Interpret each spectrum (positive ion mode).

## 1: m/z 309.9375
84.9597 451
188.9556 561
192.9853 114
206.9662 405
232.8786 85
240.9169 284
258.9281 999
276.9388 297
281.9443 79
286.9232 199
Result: Reads as inorganic or metal-containing ion. Estimated probability 0.80. RT = 0.3 min

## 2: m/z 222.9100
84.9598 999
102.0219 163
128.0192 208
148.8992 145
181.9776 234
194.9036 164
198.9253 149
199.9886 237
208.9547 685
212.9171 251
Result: Reads as inorganic or metal-containing ion. Estimated probability 0.65. RT = 0.3 min

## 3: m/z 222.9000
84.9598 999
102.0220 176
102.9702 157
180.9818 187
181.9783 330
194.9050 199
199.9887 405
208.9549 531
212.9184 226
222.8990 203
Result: Reads as inorganic or metal-containing ion. Estimated probability 0.65. RT = 0.3 min

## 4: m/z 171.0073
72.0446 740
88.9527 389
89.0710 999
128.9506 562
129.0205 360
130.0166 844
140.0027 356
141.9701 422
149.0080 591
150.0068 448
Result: No formula scored well. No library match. RT = 0.3 min

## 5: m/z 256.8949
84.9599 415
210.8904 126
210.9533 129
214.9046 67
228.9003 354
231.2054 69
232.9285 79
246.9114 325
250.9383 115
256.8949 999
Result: Precursor loses CO to 228.9003, CH2O2 to 210.8904. No formula scored well. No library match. RT = 0.3 min

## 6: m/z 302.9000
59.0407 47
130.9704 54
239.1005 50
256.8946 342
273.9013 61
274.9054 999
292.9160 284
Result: Reads as inorganic or metal-containing ion. Estimated probability 0.80. RT = 0.4 min

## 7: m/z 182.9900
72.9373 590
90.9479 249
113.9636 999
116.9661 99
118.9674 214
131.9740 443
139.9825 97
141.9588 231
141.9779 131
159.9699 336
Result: Reads as inorganic or metal-containing ion. Estimated probability 0.80. RT = 2.1 min

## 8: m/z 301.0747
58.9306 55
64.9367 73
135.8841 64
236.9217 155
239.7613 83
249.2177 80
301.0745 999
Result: Best ion formula, uncertain: C18H15NaOP+. Another ion of the same compound would help confirm this. RT = 4.8 min

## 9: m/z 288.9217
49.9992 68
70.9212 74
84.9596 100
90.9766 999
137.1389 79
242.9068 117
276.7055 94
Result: Reads as inorganic or metal-containing ion. Estimated probability 0.65. RT = 4.9 min

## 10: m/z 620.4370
57.0705 543 C4H9+
87.0441 204 C4H7O2+
89.0598 999 C4H9O2+
121.0646 233 C8H9O+
133.0861 551 C6H13O3+
147.0803 82 C10H11O+
165.0911 227 C10H13O2+
233.1896 241 C16H25O+
277.2164 314 C18H29O2+
409.0367 51
Result: Tentatively CCCCCCCCc1ccc(OCCOCCOCCOCCOCCOCCOCCOCCOCCO)cc1 or a related isomer (C32H58O10, [M+NH4]+). Estimated probability 0.52. RT = 6.4 min.
Candidates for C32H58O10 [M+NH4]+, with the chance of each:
- 0.30 Igepal CA, CC(C)(C)CC(C)(C)c1ccc(OCCOCCOCCOCCOCCOCCOCCOCCOCCO)cc1
- 0.28 CCCCCCCCc1ccc(OCCOCCOCCOCCOCCOCCOCCOCCOCCO)cc1
- 0.42 something else

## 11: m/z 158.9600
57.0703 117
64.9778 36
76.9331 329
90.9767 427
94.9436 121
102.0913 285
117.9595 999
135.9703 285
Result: Reads as inorganic or metal-containing ion. Estimated probability 0.80. RT = 9.0 min

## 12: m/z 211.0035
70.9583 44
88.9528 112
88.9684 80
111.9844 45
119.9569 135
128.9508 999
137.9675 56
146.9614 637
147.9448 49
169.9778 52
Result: Reads as inorganic or metal-containing ion. Estimated probability 0.80. RT = 12.0 min

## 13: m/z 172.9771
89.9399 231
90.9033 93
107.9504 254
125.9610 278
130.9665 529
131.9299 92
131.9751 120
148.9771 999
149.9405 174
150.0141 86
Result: Reads as inorganic or metal-containing ion. Estimated probability 0.80. RT = 12.3 min

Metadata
Source given for the study: C57BL/6N
MS platform: Q Exactive
Study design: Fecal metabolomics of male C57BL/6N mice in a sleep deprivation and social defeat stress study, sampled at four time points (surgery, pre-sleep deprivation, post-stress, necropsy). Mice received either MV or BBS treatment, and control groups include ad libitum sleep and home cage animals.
Run details: latitude and longitude as deposited: 42.06 N, 87.67 W; material: drinking water; extract: methanol-water (1:1); time: pre sleep deprivation; method: C18 reverse phase, positive mode, Q Exactive
Title: ONR Primary - Stool
